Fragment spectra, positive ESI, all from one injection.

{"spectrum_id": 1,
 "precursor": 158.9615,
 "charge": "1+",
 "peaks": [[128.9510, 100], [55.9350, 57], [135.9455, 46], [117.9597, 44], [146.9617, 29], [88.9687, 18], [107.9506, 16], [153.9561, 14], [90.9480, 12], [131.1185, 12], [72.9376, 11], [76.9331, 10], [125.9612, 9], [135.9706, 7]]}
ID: Likely inorganic or metal-containing ion. Confidence 0.80. tR 258 s.

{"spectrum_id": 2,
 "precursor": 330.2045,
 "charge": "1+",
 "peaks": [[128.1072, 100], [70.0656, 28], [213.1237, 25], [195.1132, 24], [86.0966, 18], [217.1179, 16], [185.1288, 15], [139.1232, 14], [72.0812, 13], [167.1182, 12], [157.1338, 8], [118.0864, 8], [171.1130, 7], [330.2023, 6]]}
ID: Fragments with one fitting formula: 171.1130 C8H15N2O2+, 167.1182 C9H15N2O+, 157.1338 C8H17N2O+, 139.1232 C8H15N2+, 128.1072 C7H14NO+, 118.0864 C5H12NO2+, 86.0966 C5H12N+, 72.0812 C4H10N+, 70.0656 C4H8N+. No formula scored well. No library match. tR 255 s.

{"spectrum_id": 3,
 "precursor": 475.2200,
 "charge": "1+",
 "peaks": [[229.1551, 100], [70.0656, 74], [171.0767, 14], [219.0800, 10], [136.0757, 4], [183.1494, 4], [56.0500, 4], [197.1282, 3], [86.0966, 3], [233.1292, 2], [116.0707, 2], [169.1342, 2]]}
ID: Fragments with one fitting formula: 171.0767 C7H11N2O3+, 70.0656 C4H8N+. No formula scored well. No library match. tR 223 s.

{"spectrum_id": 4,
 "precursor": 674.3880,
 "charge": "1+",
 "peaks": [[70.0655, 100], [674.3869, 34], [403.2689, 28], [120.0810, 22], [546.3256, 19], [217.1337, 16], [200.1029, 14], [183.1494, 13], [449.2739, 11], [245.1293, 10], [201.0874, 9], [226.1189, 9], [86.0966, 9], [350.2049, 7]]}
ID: Likely formula C33H51N7O8 ([M+H]+, ion C33H52N7O8+). A better scan would help confirm this. Confidence 0.85. tR 254 s.
Peak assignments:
  674.3869 C33H52N7O8+ precursor
  546.3256 C23H44N7O8+
  403.2689 C21H39O7+
  245.1293 C14H17N2O2+
  226.1189 C10H16N3O3+
  217.1337 C13H17N2O+
  201.0874 C8H13N2O4+
  200.1029 C8H14N3O3+
  183.1494 C10H19N2O+
  120.0810 C8H10N+
  86.0966 C5H12N+
  70.0655 C4H8N+

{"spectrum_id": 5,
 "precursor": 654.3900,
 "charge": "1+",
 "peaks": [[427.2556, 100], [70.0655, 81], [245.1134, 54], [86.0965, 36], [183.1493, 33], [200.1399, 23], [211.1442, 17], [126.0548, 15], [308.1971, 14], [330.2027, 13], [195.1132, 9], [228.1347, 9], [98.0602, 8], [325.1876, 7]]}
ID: Fragments with one fitting formula: 126.0548 C6H8NO2+, 98.0602 C5H8NO+, 86.0965 C5H12N+, 70.0655 C4H8N+. No formula scored well. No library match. tR 269 s.

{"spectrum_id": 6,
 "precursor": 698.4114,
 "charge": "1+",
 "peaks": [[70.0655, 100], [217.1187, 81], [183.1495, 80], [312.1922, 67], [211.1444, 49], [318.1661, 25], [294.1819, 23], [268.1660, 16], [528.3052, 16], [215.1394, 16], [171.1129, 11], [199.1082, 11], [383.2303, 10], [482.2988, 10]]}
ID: Likely formula C32H55N7O10 ([M+H]+, ion C32H56N7O10+). Confidence 0.84. tR 223 s.
Peak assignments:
  482.2988 C23H40N5O6+
  383.2303 C18H31N4O5+
  318.1661 C13H24N3O6+
  312.1922 C15H26N3O4+
  294.1819 C15H24N3O3+
  268.1660 C13H22N3O3+
  217.1187 C9H17N2O4+
  215.1394 C10H19N2O3+
  211.1444 C11H19N2O2+
  199.1082 C9H15N2O3+
  183.1495 C10H19N2O+
  171.1129 C8H15N2O2+
  70.0655 C4H8N+

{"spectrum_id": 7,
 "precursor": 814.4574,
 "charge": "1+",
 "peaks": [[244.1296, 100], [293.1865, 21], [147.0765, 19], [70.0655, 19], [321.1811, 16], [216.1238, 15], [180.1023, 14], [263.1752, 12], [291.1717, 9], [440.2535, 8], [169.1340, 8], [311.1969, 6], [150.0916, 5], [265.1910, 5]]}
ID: Fragments with one fitting formula: 169.1340 C9H17N2O+, 150.0916 C9H12NO+, 147.0765 C5H11N2O3+, 70.0655 C4H8N+. No formula scored well. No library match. tR 247 s.

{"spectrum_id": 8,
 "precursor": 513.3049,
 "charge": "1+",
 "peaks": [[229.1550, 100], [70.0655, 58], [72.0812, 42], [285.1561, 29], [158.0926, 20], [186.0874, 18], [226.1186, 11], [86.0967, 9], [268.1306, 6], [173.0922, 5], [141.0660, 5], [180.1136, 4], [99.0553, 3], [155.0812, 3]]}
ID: Best ion formula, uncertain: C23H41N6O7+. Confidence 0.59. tR 229 s.
Peak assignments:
  285.1561 C12H21N4O4+
  229.1550 C11H21N2O3+
  226.1186 C10H16N3O3+
  186.0874 C7H12N3O3+
  173.0922 C7H13N2O3+
  158.0926 C6H12N3O2+
  141.0660 C6H9N2O2+
  86.0967 C5H12N+
  72.0812 C4H10N+
  70.0655 C4H8N+

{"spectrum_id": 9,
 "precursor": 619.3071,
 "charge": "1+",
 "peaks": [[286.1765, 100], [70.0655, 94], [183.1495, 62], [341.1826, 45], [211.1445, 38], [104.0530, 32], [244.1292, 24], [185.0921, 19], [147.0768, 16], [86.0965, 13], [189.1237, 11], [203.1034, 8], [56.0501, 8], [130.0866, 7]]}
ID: Best ion formula, uncertain: C27H44N6NaO9+. This ion alone may not settle the call. Confidence 0.81. tR 242 s.
Peak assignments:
  341.1826 C15H25N4O5+
  286.1765 C13H24N3O4+
  244.1292 C10H18N3O4+
  211.1445 C11H19N2O2+
  189.1237 C8H17N2O3+
  185.0921 C8H13N2O3+
  183.1495 C10H19N2O+
  147.0768 C5H11N2O3+
  130.0866 C6H12NO2+
  86.0965 C5H12N+
  70.0655 C4H8N+
  56.0501 C3H6N+

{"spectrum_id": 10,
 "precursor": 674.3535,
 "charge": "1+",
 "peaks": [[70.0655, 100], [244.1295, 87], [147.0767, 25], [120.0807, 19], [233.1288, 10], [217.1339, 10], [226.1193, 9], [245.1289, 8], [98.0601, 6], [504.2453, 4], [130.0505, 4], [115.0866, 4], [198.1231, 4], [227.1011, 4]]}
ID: Tentatively CC(N)C(=O)NC(C(=O)N1CCCC1C(=O)NC(Cc1ccc(O)cc1)C(=O)N1CCCC1C(=O)NC(CCC(N)=O)C(=O)O)C(C)C or a related isomer (C32H47N7O9, [M+H]+). Likely class: Carboxylic acids and derivatives. Confidence 0.52. tR 246 s.
Ranked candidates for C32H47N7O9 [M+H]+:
  CC(N)C(=O)NC(C(=O)N1CCCC1C(=O)NC(Cc1ccc(O)cc1)C(=O)N1CCCC1C(=O)NC(CCC(N)=O)C(=O)O)C(C)C 46%
  none of these 54%
Peak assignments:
  504.2453 C24H34N5O7+
  245.1289 C14H17N2O2+
  244.1295 C10H18N3O4+
  233.1288 C13H17N2O2+
  226.1193 C10H16N3O3+
  217.1339 C13H17N2O+
  147.0767 C5H11N2O3+
  120.0807 C8H10N+
  98.0601 C5H8NO+
  70.0655 C4H8N+

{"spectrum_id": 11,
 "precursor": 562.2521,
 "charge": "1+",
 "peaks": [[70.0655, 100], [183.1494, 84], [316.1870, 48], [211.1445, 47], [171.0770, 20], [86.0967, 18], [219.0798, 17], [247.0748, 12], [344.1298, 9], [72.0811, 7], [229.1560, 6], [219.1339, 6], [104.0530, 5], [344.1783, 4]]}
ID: Fragments with one fitting formula: 171.0770 C7H11N2O3+, 86.0967 C5H12N+, 72.0811 C4H10N+, 70.0655 C4H8N+. No formula scored well. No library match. tR 216 s.

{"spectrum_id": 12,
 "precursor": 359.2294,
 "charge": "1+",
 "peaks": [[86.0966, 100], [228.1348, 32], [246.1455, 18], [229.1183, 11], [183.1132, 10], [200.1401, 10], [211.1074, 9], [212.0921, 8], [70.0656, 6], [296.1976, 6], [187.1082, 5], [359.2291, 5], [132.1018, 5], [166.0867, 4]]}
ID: Tentatively Leu-Asn-Ile, CCC(C)C(NC(=O)C(CC(N)=O)NC(=O)C(N)CC(C)C)C(=O)O or a related isomer (C16H30N4O5, [M+H]+). Confidence 0.52. tR 226 s.
Ranked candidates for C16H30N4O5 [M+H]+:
  Leu-Asn-Ile, CCC(C)C(NC(=O)C(CC(N)=O)NC(=O)C(N)CC(C)C)C(=O)O 17%
  Ile-Asn-Ile, CCC(C)C(N)C(=O)NC(CC(N)=O)C(=O)NC(C(=O)O)C(C)CC 12%
  Ile-Asn-Leu, CCC(C)C(N)C(=O)NC(CC(N)=O)C(=O)NC(CC(C)C)C(=O)O 7%
  Leu-Asn-Leu, CC(C)CC(N)C(=O)NC(CC(N)=O)C(=O)NC(CC(C)C)C(=O)O 6%
  none of these 58%
Peak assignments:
  359.2291 C16H31N4O5+ precursor
  296.1976 C15H26N3O3+ loss of CH5NO2
  246.1455 C10H20N3O4+
  229.1183 C10H17N2O4+
  228.1348 C10H18N3O3+
  212.0921 C10H14NO4+
  211.1074 C10H15N2O3+
  200.1401 C9H18N3O2+
  187.1082 C8H15N2O3+
  183.1132 C9H15N2O2+
  166.0867 C9H12NO2+
  132.1018 C6H14NO2+
  86.0966 C5H12N+
  70.0656 C4H8N+

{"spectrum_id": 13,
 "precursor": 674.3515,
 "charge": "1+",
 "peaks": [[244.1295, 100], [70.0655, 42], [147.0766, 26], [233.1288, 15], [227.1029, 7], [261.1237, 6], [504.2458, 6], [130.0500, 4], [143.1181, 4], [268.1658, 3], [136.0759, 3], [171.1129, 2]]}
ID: Tentatively CC(N)C(=O)NC(C(=O)N1CCCC1C(=O)NC(Cc1ccc(O)cc1)C(=O)N1CCCC1C(=O)NC(CCC(N)=O)C(=O)O)C(C)C or a related isomer (C32H47N7O9, [M+H]+). Likely class: Carboxylic acids and derivatives. Confidence 0.52. tR 218 s.
Ranked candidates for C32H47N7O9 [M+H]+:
  CC(N)C(=O)NC(C(=O)N1CCCC1C(=O)NC(Cc1ccc(O)cc1)C(=O)N1CCCC1C(=O)NC(CCC(N)=O)C(=O)O)C(C)C 47%
  none of these 53%
Peak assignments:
  504.2458 C24H34N5O7+
  261.1237 C14H17N2O3+
  244.1295 C10H18N3O4+
  233.1288 C13H17N2O2+
  227.1029 C10H15N2O4+
  147.0766 C5H11N2O3+
  130.0500 C5H8NO3+
  70.0655 C4H8N+

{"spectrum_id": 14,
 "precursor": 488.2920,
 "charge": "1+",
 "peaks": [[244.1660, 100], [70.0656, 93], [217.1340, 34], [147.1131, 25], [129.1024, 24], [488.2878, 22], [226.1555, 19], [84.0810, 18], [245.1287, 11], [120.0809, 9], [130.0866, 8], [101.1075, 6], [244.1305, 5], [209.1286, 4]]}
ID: Fragments with one fitting formula: 147.1131 C6H15N2O2+, 130.0866 C6H12NO2+, 129.1024 C6H13N2O+, 120.0809 C8H10N+, 101.1075 C5H13N2+, 84.0810 C5H10N+, 70.0656 C4H8N+. Tentative formulas, best first: C30H38N3O3+ (score 0.27, explains 90%). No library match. tR 238 s.

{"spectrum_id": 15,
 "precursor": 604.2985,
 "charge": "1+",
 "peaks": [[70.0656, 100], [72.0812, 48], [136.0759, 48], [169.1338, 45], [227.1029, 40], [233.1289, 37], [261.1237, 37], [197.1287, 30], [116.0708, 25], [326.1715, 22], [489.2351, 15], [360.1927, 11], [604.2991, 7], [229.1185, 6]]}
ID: Tentatively beta-casochemotide-1, CC(C)C(NC(=O)C1CCCN1C(=O)C(N)Cc1ccc(O)cc1)C(=O)NC(CCC(=O)O)C(=O)N1CCCC1C(=O)O or a related isomer (C29H41N5O9, [M+H]+). Likely class: Polypeptides. Confidence 0.52. tR 235 s.
Ranked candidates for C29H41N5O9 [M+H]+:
  beta-casochemotide-1, CC(C)C(NC(=O)C1CCCN1C(=O)C(N)Cc1ccc(O)cc1)C(=O)NC(CCC(=O)O)C(=O)N1CCCC1C(=O)O 52%
  none of these 48%
Peak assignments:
  604.2991 C29H42N5O9+ precursor
  489.2351 C24H33N4O7+
  360.1927 C19H26N3O4+
  326.1715 C15H24N3O5+
  261.1237 C14H17N2O3+
  233.1289 C13H17N2O2+
  229.1185 C10H17N2O4+
  227.1029 C10H15N2O4+
  197.1287 C10H17N2O2+
  169.1338 C9H17N2O+
  136.0759 C8H10NO+
  116.0708 C5H10NO2+
  72.0812 C4H10N+
  70.0656 C4H8N+

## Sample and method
Species: Gordonibacter urolithinfaciens
Acquired on: Q Exactive
Preparation in this study: Cultures in 5x-diluted BHI under anaerobic conditions, extracted with methanol-water (1:1 or 4:1) with sulfonamide internal standards; C18 reverse-phase LC-MS on Q Exactive, positive ion mode.
Extract: methanol-water (4:1)
Medium: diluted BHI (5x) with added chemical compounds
Setting: anaerobic culture
Time: 120 h
Method: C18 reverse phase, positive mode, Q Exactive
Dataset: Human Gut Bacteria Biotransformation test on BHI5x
